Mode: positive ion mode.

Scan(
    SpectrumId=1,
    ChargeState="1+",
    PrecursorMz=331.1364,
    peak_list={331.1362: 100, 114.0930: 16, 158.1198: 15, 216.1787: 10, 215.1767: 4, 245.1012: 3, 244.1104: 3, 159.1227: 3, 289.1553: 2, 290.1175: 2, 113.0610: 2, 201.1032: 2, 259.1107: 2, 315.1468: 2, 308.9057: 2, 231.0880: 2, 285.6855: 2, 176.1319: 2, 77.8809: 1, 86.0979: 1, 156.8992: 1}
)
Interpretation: Ion formula C13H24NaO8+; adduct and structure open. Another ion of the same compound would help confirm this. Elutes at 2.0 min.

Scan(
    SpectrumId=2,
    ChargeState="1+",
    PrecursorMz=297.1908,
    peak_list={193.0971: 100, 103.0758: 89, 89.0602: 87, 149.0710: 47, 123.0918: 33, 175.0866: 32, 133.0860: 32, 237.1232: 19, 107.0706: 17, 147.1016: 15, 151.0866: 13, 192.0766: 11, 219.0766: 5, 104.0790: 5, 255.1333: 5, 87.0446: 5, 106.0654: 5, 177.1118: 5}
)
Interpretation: Ion formula C13H29O7+; adduct and structure open. Some main peaks are unassigned, so the spectrum may be mixed. Elutes at 2.0 min.

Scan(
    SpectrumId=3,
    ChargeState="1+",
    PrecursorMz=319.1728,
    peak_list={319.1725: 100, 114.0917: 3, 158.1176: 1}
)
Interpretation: Ion formula C13H28NaO7+; adduct and structure open. Another ion of the same compound would help confirm this. Elutes at 2.0 min.

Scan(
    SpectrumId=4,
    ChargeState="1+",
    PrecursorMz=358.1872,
    peak_list={167.1178: (100, "C9H15N2O+"), 123.0919: (63, "C7H11N2+"), 149.0710: (43, "C8H9N2O+"), 166.0975: (25, "C8H12N3O+"), 193.0971: (18, "C10H13N2O2+"), 358.1869: (15, "C18H24N5O3+ (precursor)"), 122.0841: 15, 149.1072: (14, "C9H13N2+"), 168.1212: 11, 175.0866: (11, "C10H11N2O+"), 315.1817: (7, "C17H23N4O2+"), 314.1613: (6, "C16H20N5O2+"), 114.0916: (6, "C6H12NO+"), 142.1225: (4, "C8H16NO+"), 158.1176: (4, "C8H16NO2+")}
)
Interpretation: C18H24N5O3+; most likely C18H23N5O3 as [M+H]+. No structure assigned. Confidence 0.87. Elutes at 2.1 min.

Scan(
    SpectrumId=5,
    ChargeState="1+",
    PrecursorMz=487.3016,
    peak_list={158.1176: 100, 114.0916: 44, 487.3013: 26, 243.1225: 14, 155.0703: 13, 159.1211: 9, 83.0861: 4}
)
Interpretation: Candidate ion formulas, none certain: C24H43N2O8+ (87% of fragment height). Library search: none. Elutes at 2.0 min.

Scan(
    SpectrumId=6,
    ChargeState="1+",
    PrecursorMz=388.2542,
    peak_list={89.0602: (100, "C4H9O2+"), 133.0860: (72, "C6H13O3+"), 155.0702: 35, 371.2273: (25, "C16H35O9+"), 177.1120: (21, "C8H17O4+"), 173.0807: (12, "C8H13O4+"), 217.1071: 6, 134.0894: 6, 372.2309: 6, 90.0635: 5, 111.0443: (5, "C6H7O2+"), 87.0445: (4, "C4H7O2+"), 283.1751: (4, "C12H27O7+")}
)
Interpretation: Tentatively Octaethylene glycol, OCCOCCOCCOCCOCCOCCOCCOCCO (C16H34O9, [M+NH4]+). Class: Organooxygen compounds. Confidence 0.54. Elutes at 2.1 min.
Possible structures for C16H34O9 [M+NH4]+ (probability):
- 0.54 Octaethylene glycol, OCCOCCOCCOCCOCCOCCOCCOCCO
- 0.46 other

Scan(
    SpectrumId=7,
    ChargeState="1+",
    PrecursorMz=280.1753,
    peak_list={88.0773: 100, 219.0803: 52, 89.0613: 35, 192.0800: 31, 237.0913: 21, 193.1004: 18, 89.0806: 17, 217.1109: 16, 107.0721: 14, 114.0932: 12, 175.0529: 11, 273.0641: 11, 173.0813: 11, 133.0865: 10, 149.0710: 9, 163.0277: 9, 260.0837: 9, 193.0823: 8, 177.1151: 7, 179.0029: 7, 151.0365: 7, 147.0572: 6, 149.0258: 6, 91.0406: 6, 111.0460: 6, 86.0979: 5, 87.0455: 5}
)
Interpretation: Tentative composition C12H26NO6+. A better scan would help confirm this. Some main peaks are unassigned, so the spectrum may be mixed. Elutes at 1.9 min.

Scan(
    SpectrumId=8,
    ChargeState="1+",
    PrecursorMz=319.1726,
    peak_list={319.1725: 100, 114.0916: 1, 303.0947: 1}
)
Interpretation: Tentative composition C13H28NaO7+. Another ion of the same compound would help confirm this. Elutes at 2.1 min.

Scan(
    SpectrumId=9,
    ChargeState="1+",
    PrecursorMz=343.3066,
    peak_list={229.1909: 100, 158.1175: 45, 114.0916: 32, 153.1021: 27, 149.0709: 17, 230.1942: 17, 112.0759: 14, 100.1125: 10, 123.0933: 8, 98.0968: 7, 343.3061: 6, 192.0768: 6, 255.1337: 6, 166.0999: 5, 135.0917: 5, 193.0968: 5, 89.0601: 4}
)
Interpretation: By mass alone: 123.0933 C7H11N2+, 100.1125 C6H14N+, 98.0968 C6H12N+. Candidate ion formulas, none certain: C18H39N4O2+ (81% of fragment height). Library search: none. Elutes at 2.1 min.

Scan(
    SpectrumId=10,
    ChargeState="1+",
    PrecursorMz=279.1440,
    peak_list={173.0808: (100, "C8H13O4+"), 155.0702: 79, 261.1331: (38, "C12H21O6+"), 111.0443: (31, "C6H7O2+"), 217.1069: (31, "C10H17O5+"), 129.0547: (13, "C6H9O3+"), 174.0842: 12, 156.0735: 9, 101.0601: (8, "C5H9O2+"), 83.0497: (8, "C5H7O+"), 262.1366: 7, 89.0602: (6, "C4H9O2+"), 219.0763: 6, 218.1104: 5, 114.0916: 4}
)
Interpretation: Tentatively O=C(CCCCC(=O)OCCOCCO)OCCO or a related isomer (C12H22O7, [M+H]+). Class: Fatty Acyls. Confidence 0.52. Elutes at 2.1 min.
Possible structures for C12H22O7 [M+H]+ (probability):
- 0.27 O=C(CCCCC(=O)OCCOCCO)OCCO
- 0.03 6-[2-[2-(2-hydroxyethoxy)ethoxy]ethoxy]-6-oxohexanoic acid, O=C(O)CCCCC(=O)OCCOCCOCCO
- 0.70 other

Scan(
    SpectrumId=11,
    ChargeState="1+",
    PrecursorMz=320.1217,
    peak_list={320.1215: (100, "C13H19N3NaO5+ (precursor)"), 303.0952: (5, "C13H16N2NaO5+"), 232.0691: (3, "C9H11N3NaO3+"), 114.0915: (3, "C6H12NO+"), 214.0589: (3, "C9H9N3NaO2+"), 188.0822: (3, "C10H10N3O+"), 193.1416: 2, 102.0929: (2, "C5H12NO+"), 129.0537: 2, 158.1197: 2, 123.1182: (1, "C9H15+"), 193.0993: (1, "C10H13N2O2+"), 210.1269: 1, 260.1157: 1, 277.1209: 1, 217.1088: (1, "C10H17O5+"), 202.1100: 1, 302.1998: 1, 304.1006: 1, 175.0887: 1}
)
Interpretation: C13H19N3NaO5+; most likely C13H19N3O5 as [M+Na]+. No structure assigned. Confidence 0.78. Elutes at 2.1 min.

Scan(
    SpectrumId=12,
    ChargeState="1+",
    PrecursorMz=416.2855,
    peak_list={140.0682: 100, 89.0602: (57, "C4H9O2+"), 133.0860: (48, "C6H13O3+"), 371.2280: (28, "C16H35O9+"), 177.1120: (16, "C8H17O4+"), 114.0929: 7, 173.0833: 7, 372.2372: 6, 155.0717: 6}
)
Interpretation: C18H42NO9+; most likely C18H38O9 as [M+NH4]+. No structure assigned. Class: Organooxygen compounds. A better scan would help confirm this. Confidence 0.78. Elutes at 2.1 min.
Possible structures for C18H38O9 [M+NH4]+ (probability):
- 0.30 3,6,9,12,15,18,21,24-octaoxahexacosan-1-ol, CCOCCOCCOCCOCCOCCOCCOCCOCCO
- 0.70 other

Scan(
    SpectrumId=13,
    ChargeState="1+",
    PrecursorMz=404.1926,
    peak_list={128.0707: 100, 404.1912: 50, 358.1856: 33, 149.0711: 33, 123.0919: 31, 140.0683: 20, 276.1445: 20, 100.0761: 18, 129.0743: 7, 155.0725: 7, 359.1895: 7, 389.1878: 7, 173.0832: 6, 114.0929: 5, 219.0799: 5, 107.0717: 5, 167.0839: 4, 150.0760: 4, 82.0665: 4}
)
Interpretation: Losses from the precursor: CH2O2 to 358.1856. By mass alone: 123.0919 C7H11N2+, 114.0929 C6H12NO+. Formula: undetermined. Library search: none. Elutes at 2.0 min.

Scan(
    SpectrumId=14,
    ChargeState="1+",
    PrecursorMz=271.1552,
    peak_list={123.0918: (100, "C7H11N2+"), 149.0711: (9, "C8H9N2O+"), 114.0916: (9, "C6H12NO+"), 124.0952: 9, 256.1439: 7, 271.1557: (7, "C15H19N4O+ (precursor)"), 163.0276: 7, 124.0759: (7, "C7H10NO+"), 106.0656: (5, "C7H8N+"), 108.0685: 5, 156.1746: 5}
)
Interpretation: Tentative composition C15H19N4O+. Confidence 0.54. Elutes at 2.1 min.
Possible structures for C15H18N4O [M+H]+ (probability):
- 0.23 1,3-bis(5-amino-2-methylphenyl)urea, Cc1ccc(N)cc1NC(=O)Nc1cc(N)ccc1C
- 0.07 1,3-bis(3-amino-4-methylphenyl)urea, Cc1ccc(NC(=O)Nc2ccc(C)c(N)c2)cc1N
- 0.70 other

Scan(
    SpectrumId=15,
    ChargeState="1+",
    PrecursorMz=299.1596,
    peak_list={193.0971: (100, "C10H13N2O2+"), 123.0918: (80, "C7H11N2+"), 175.0865: 33, 214.0586: 30, 237.1232: (20, "C12H17N2O3+"), 89.0602: (16, "C4H9O2+"), 151.0866: (16, "C8H11N2O+"), 299.1592: (16, "C14H23N2O5+ (precursor)"), 194.1006: 13, 107.0706: (12, "C4H11O3+"), 149.0710: (11, "C8H9N2O+"), 135.0552: (7, "C7H7N2O+"), 124.0953: 7, 106.0653: (5, "C7H8N+"), 176.0898: 4}
)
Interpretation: Tentative composition C14H23N2O5+. Confidence 0.81. Elutes at 2.0 min.

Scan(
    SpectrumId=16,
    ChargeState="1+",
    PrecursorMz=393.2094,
    peak_list={393.2094: (100, "C16H34NaO9+ (precursor)"), 149.0234: (11, "C8H5O3+"), 150.0267: 6, 319.1767: (4, "C15H27O7+"), 102.0917: 2, 114.0916: 2, 145.1337: 2, 151.0304: 1, 320.1841: 1, 167.0365: 1, 168.0388: 1}
)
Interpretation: Tentatively Octaethylene glycol, OCCOCCOCCOCCOCCOCCOCCOCCO (C16H34O9, [M+Na]+). Class: Organooxygen compounds. Another ion of the same compound would help confirm this. Confidence 0.50. Elutes at 2.1 min.

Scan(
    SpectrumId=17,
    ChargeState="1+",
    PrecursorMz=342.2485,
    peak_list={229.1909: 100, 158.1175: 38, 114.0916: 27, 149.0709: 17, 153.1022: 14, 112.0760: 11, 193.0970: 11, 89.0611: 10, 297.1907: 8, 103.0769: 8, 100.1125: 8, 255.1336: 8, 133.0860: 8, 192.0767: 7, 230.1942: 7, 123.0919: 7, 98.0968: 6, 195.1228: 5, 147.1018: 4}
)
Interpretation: Tentative composition C15H36NO7+. A better scan would help confirm this. Some main peaks are unassigned, so the spectrum may be mixed. Elutes at 2.1 min.

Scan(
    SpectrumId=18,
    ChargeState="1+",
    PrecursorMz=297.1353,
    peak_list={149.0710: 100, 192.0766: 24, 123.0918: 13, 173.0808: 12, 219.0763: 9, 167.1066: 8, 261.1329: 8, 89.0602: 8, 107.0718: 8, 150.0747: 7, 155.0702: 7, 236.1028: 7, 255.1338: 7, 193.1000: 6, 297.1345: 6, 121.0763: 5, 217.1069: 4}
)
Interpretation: Possibly a dimer of the ion at 149.0710. By mass alone: 123.0918 C7H11N2+, 89.0602 C4H9O2+. Formula: undetermined. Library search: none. Elutes at 2.1 min.

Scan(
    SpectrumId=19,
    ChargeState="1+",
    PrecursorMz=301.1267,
    peak_list={301.1263: (100, "C13H18N4NaO3+ (precursor)"), 214.0585: (36, "C9H9N3NaO2+"), 123.0918: (17, "C7H11N2+"), 114.0915: (14, "C6H12NO+"), 158.1196: 10, 215.0624: 5, 124.0955: 4, 135.0568: (3, "C7H7N2O+"), 149.0729: 2, 194.1025: 2}
)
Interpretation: C13H18N4NaO3+; most likely C13H18N4O3 as [M+Na]+. No structure assigned. Another ion of the same compound would help confirm this. Confidence 0.79. Elutes at 1.9 min.

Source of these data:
Organism: Homo sapiens
Acquired on: Q Exactive
Preparation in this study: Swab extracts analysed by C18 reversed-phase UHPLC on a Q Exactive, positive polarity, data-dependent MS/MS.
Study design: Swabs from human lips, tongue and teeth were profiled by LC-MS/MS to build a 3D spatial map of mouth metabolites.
Material: mouth swab
Method: C18 RP-UHPLC, Q Exactive, positive mode
Dataset: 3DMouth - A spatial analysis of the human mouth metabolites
